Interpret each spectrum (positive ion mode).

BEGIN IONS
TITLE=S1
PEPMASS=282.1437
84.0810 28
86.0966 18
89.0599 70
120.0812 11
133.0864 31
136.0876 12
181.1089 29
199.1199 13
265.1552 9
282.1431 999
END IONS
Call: Small ions: 136.0876 C7H10N3+, 133.0864 C6H13O3+, 120.0812 C8H10N+, 89.0599 C4H9O2+, 86.0966 C5H12N+, 84.0810 C5H10N+. No confident formula. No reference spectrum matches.

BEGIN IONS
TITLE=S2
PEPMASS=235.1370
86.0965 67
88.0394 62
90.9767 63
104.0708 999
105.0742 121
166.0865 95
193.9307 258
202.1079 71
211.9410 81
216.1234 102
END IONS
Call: [M+H]+ of C10H19NO5; best candidate, uncertain: Methyl pantothenate, COC(=O)CCNC(=O)C(O)C(C)(C)CO. Likely class: Carboxylic acids and derivatives. What was isolated is the M+1 isotope of that ion. Estimated probability 0.59.

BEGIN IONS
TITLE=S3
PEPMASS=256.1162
70.0656 84 C4H8N+
72.0812 14 C4H10N+
84.0810 18 C5H10N+
86.0967 24 C5H12N+
98.0967 124 C6H12N+
140.1440 12
176.0711 15
182.0971 28
238.1068 41
256.1161 999 C10H19NNaO5+ precursor
END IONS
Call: [M+Na]+ of C10H19NO5; best candidate, uncertain: Methyl pantothenate, COC(=O)CCNC(=O)C(O)C(C)(C)CO. Likely class: Carboxylic acids and derivatives. Another ion of the same compound would help confirm this. Estimated probability 0.59.

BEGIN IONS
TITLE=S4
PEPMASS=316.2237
72.0812 999 C4H10N+
86.0967 95 C5H12N+
116.0710 156 C5H10NO2+
150.0778 58
171.1496 729 C9H19N2O+
172.1529 78
173.1290 89 C8H17N2O2+
199.1448 314 C10H19N2O2+
210.1355 78
217.1551 78 C10H21N2O3+ (loss of C5H9NO)
END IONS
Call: [M+H]+ of C15H29N3O4; probably CC(C)C(N)C(=O)NC(C(=O)NC(C(=O)O)C(C)C)C(C)C or a near isomer. Estimated probability 0.71.
Chance of each structure for C15H29N3O4 [M+H]+: CC(C)C(N)C(=O)NC(C(=O)NC(C(=O)O)C(C)C)C(C)C: 0.71; other: 0.29

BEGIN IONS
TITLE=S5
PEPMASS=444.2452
70.0656 641
72.0812 250
84.0811 203
86.0967 394
111.0444 46 C6H7O2+
129.1027 60
155.0707 999 C8H11O3+
156.0739 60
229.1551 502
231.0982 50
END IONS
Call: Ion formula probably C18H38NO11+. Estimated probability 0.77.

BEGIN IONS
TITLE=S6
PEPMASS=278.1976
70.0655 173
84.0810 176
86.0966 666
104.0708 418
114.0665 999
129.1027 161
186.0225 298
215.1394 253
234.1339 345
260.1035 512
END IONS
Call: Small ions: 129.1027 C6H13N2O+, 114.0665 C4H8N3O+, 104.0708 C4H10NO2+, 86.0966 C5H12N+, 84.0810 C5H10N+, 70.0655 C4H8N+. No confident formula. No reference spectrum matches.

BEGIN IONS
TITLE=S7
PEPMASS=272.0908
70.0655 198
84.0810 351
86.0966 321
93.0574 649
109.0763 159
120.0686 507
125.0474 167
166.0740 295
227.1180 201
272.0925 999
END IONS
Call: Small ions: 109.0763 C6H9N2+, 86.0966 C5H12N+, 84.0810 C5H10N+, 70.0655 C4H8N+. No confident formula. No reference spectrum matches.

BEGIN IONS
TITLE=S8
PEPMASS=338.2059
70.0655 127 C4H8N+
72.0812 139 C4H10N+
84.0810 191 C5H10N+
86.0966 277 C5H12N+
140.0685 169 C5H11NNaO2+
145.0977 97 C6H13N2O2+
164.0708 240 C9H10NO2+
182.0818 270 C9H12NO3+
239.1370 422 C10H20N2NaO3+ (loss of C5H9NO)
338.2056 999 C15H29N3NaO4+ precursor
END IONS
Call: C15H29N3NaO4+; most likely C15H29N3O4 as [M+Na]+. No structure assigned. Estimated probability 0.89.
Chance of each structure for C15H29N3O4 [M+Na]+: CC(C)C(N)C(=O)NC(C(=O)NC(C(=O)O)C(C)C)C(C)C: 0.10; other: 0.90

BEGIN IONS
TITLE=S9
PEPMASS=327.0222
70.0655 198
72.0812 154
86.0966 584
116.0709 700
127.0394 208 C6H7O3+
185.1654 374
213.1603 158
233.0131 683 C9H5N4O2S+ (loss of C2H6O2S)
261.0081 999
309.0115 586 C11H9N4O3S2+ (loss of H2O)
END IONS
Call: Likely Hirudonucleodisulfide b, CSc1c(C(O)CO)sc2nc3[nH]c(=O)[nH]c(=O)c3nc12 (C11H10N4O4S2, [M+H]+). Likely class: Pteridines and derivatives. Estimated probability 0.73.
Chance of each structure for C11H10N4O4S2 [M+H]+: Hirudonucleodisulfide b, CSc1c(C(O)CO)sc2nc3[nH]c(=O)[nH]c(=O)c3nc12: 0.73; other: 0.27

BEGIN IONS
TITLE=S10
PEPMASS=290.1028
70.0655 178 C4H8N+
82.0654 136 C5H8N+
86.0966 139
124.0760 126 C7H10NO+
141.1027 191
187.1083 307
230.0814 132 C13H12NO3+ (loss of C2H4O2)
246.0764 603 C13H12NO4+ (loss of C2H4O)
272.0919 439 C15H14NO4+ (loss of H2O)
290.1023 999 C15H16NO5+ precursor
END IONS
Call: Ion formula probably C15H16NO5+. Estimated probability 0.63.

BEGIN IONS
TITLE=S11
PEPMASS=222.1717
113.9640 144
137.9647 86
141.9590 204
147.0657 85
155.9751 131
162.0552 182
163.1232 999 C10H15N2+ (loss of CH5N3)
164.1266 126
200.9731 141
222.1717 481 C11H20N5+ precursor
END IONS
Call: Ion formula probably C11H20N5+. Estimated probability 0.73.

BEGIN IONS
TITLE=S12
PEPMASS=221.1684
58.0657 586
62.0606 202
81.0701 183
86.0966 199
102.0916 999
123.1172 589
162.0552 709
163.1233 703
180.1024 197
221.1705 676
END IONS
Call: Small ions: 102.0916 C5H12NO+, 86.0966 C5H12N+, 62.0606 C2H8NO+, 58.0657 C3H8N+. No confident formula. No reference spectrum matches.

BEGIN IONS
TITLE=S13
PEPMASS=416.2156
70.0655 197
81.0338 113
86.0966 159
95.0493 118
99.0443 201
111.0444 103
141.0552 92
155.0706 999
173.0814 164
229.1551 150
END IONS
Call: Small ions: 173.0814 C8H13O4+, 155.0706 C8H11O3+, 141.0552 C7H9O3+, 111.0444 C6H7O2+, 99.0443 C5H7O2+, 95.0493 C6H7O+, 86.0966 C5H12N+, 81.0338 C5H5O+, 70.0655 C4H8N+. No confident formula. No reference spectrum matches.

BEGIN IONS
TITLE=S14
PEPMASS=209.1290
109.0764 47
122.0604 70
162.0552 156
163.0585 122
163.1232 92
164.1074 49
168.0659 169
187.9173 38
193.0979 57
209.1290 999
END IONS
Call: Ion formula probably C11H17N2O2+.

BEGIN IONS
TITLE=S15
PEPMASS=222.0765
162.0552 999 C9H8NO2+ (loss of C2H4O2)
163.0393 48 C9H7O3+ (loss of C2H5NO)
163.0585 105
163.1232 417
164.1266 46
180.1023 39
190.0504 99 C10H8NO3+ (loss of CH4O)
200.9731 32
205.1453 37
222.0764 46 C11H12NO4+ precursor
END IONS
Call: C11H12NO4+; most likely C11H11NO4 as [M+H]+. No structure assigned. Estimated probability 0.76.

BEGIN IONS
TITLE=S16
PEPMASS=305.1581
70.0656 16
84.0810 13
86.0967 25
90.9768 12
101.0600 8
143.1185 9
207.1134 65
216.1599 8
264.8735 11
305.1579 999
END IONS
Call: Small ions: 143.1185 C7H15N2O+, 101.0600 C5H9O2+, 86.0967 C5H12N+, 84.0810 C5H10N+, 70.0656 C4H8N+. No confident formula. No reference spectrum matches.

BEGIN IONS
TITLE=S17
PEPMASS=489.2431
70.0654 28
72.0811 26
84.0809 23
86.0966 62 C5H12N+
187.1080 24
256.1158 999 C10H19NNaO5+
257.1193 117
END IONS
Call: [2M+Na]+ of C10H19NO5; best candidate, uncertain: Methyl pantothenate, COC(=O)CCNC(=O)C(O)C(C)(C)CO. Likely class: Carboxylic acids and derivatives. Another ion of the same compound would help confirm this. Estimated probability 0.59.

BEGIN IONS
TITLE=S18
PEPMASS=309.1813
84.0810 323 C5H10N+
86.0967 139 C5H12N+
96.0446 122 C5H6NO+
130.0868 340 C6H12NO2+
173.0527 74
181.0502 60 C9H9O4+
225.0763 197
275.0920 174
280.1226 124
309.1814 999 C16H25N2O4+ precursor
END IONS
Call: Ion formula probably C16H25N2O4+. Estimated probability 0.64.

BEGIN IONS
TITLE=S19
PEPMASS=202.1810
62.0605 999 C2H8NO+
86.0966 821 C5H12N+
116.9748 226
123.1171 245 C9H15+ (loss of C2H9NO2)
126.0919 173
126.1280 245 C8H16N+ (loss of C3H8O2)
132.9700 371
143.1183 550
146.1179 295 C7H16NO2+ (loss of C4H8)
202.1808 521 C11H24NO2+ precursor
END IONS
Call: C11H24NO2+; most likely C11H23NO2 as [M+H]+. No structure assigned. Estimated probability 0.76.
Chance of each structure for C11H23NO2 [M+H]+: 4-Hydroxy-1-(2-hydroxyethyl)-2,2,6,6-tetramethylpiperidine, CC1(C)CC(O)CC(C)(C)N1CCO: 0.10; N-(2-hydroxyethyl)nonanamide, CCCCCCCCC(=O)NCCO: 0.06; other: 0.84

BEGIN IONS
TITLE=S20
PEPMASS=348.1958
70.0655 109 C4H8N+
72.0811 999 C4H10N+
84.0810 88 C5H10N+
86.0965 113 C5H12N+
123.0443 118 C7H7O2+
150.0589 122 C5H12NO2S+
167.0818 214 C8H11N2O2+
171.1494 787 C9H19N2O+
172.1526 94
199.1446 272 C10H19N2O2+
END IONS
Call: [M+H]+ of C15H29N3O4S; a weak lead is Val-Val-Met, CSCCC(NC(=O)C(NC(=O)C(N)C(C)C)C(C)C)C(=O)O or something close to it. Estimated probability 0.54.
Chance of each structure for C15H29N3O4S [M+H]+: Val-Val-Met, CSCCC(NC(=O)C(NC(=O)C(N)C(C)C)C(C)C)C(=O)O: 0.54; other: 0.46

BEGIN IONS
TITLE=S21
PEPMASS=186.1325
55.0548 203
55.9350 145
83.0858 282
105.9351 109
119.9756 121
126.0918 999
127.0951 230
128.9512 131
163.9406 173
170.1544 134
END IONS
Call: Ion formula probably C9H17N2O2+. What was isolated is the M+1 isotope of that ion. Estimated probability 0.87.

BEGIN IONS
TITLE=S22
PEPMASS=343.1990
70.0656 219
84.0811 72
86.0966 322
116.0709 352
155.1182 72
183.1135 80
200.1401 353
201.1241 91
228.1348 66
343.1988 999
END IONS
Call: Small ions: 155.1182 C8H15N2O+, 116.0709 C5H10NO2+, 86.0966 C5H12N+, 84.0811 C5H10N+, 70.0656 C4H8N+. Formula candidates: C15H27N4O5+ (93% of fragment height). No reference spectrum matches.

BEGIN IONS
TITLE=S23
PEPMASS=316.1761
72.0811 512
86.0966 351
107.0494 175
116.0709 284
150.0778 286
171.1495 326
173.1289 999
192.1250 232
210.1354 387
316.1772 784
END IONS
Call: Small ions: 173.1289 C8H17N2O2+, 171.1495 C9H19N2O+, 150.0778 C6H8N5+, 116.0709 C5H10NO2+, 107.0494 C7H7O+, 86.0966 C5H12N+, 72.0811 C4H10N+. No confident formula. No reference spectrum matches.

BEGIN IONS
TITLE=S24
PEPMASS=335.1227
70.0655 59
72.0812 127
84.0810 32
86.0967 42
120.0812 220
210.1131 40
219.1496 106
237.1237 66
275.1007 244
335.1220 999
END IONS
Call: Precursor loses C2H4O2 to 275.1007. Small ions: 120.0812 C8H10N+, 86.0967 C5H12N+, 84.0810 C5H10N+, 72.0812 C4H10N+, 70.0655 C4H8N+. No confident formula. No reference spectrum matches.

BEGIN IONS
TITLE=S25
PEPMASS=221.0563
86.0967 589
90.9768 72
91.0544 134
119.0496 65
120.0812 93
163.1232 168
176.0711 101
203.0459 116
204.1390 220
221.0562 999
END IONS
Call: Precursor loses H2O to 203.0459. Small ions: 91.0544 C7H7+. No confident formula. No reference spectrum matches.

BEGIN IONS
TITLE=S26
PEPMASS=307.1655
70.0655 451 C4H8N+
74.0968 264 C4H12N+
84.0810 470 C5H10N+
86.0966 533 C5H12N+
96.0445 227 C5H6NO+
114.0553 238 C5H8NO2+
116.0709 468 C5H10NO2+
120.0811 353 C8H10N+
130.0867 282 C6H12NO2+
307.1655 999 C16H23N2O4+ precursor
END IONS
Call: Ion formula probably C16H23N2O4+. Estimated probability 0.53.

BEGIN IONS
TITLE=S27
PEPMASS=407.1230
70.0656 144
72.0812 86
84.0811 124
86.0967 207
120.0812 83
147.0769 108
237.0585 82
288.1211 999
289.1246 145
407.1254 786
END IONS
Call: Small ions: 147.0769 C5H11N2O3+, 120.0812 C8H10N+, 86.0967 C5H12N+, 84.0811 C5H10N+, 72.0812 C4H10N+, 70.0656 C4H8N+. Formula candidates: C15H24N2O9P+ (86% of fragment height); C14H23N4O8S+ (85% of fragment height). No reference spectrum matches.

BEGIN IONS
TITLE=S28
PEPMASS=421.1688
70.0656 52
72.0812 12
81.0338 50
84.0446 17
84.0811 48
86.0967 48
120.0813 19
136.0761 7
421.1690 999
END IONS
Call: Small ions: 136.0761 C8H10NO+, 120.0813 C8H10N+, 86.0967 C5H12N+, 84.0811 C5H10N+, 84.0446 C4H6NO+, 81.0338 C5H5O+, 72.0812 C4H10N+, 70.0656 C4H8N+. Formula candidates: C25H26ClN2O2+ (100% of fragment height). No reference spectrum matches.

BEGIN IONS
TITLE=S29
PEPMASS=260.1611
86.0966 394 C5H12N+
141.1028 331 C7H13N2O+
145.0765 219 C9H9N2+
166.0866 480 C9H12NO2+ (loss of C2H10N2O2)
170.0604 393
186.0226 292
188.0712 999
200.1401 222 C9H18N3O2+ (loss of C2H4O2)
201.1241 271 C9H17N2O3+ (loss of C2H5NO)
226.1077 414
END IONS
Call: Ion formula probably C11H22N3O4+. Estimated probability 0.50.

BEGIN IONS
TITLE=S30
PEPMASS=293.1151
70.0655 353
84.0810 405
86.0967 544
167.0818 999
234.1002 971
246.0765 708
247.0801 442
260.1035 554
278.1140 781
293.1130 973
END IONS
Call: Small ions: 167.0818 C8H11N2O2+, 86.0967 C5H12N+, 84.0810 C5H10N+, 70.0655 C4H8N+. No confident formula. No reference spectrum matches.

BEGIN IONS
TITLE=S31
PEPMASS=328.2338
74.0604 86
86.0967 54
89.0599 999 C4H9O2+
116.0710 99
133.0864 687 C6H13O3+
177.1127 219 C8H17O4+
187.1448 65
264.8734 69
283.1757 989 C12H27O7+ (loss of C2H7N)
284.1791 157
END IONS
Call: Ion formula probably C14H34NO7+. Estimated probability 0.70.
Chance of each structure for C14H30O7 [M+NH4]+: CCOCCOCCOCCOCCOCCOCCO: 0.38; other: 0.62

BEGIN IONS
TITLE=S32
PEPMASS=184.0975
95.0857 142 C7H11+ (loss of C2H3NO3)
113.9641 270
114.9567 178
117.9801 180
120.0812 135 C8H10N+ (loss of CH2O2 + H2O)
124.0762 876 C7H10NO+ (loss of C2H4O2)
138.0919 848 C8H12NO+ (loss of CH2O2)
142.0504 143 C6H8NO3+ (loss of C3H6)
166.0867 999 C9H12NO2+ (loss of H2O)
184.0975 757 C9H14NO3+ precursor
END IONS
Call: C9H14NO3+; most likely C9H13NO3 as [M+H]+. No structure assigned. Estimated probability 0.83.

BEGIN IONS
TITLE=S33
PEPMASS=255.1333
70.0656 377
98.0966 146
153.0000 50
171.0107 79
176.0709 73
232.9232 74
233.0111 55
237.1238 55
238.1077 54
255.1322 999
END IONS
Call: Precursor loses NH3 to 238.1077, H2O to 237.1238. Small ions: 98.0966 C6H12N+, 70.0656 C4H8N+. No confident formula. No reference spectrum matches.

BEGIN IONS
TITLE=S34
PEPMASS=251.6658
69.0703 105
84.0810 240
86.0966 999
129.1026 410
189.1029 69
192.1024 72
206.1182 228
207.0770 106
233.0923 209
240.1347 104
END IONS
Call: No confident formula. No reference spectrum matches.
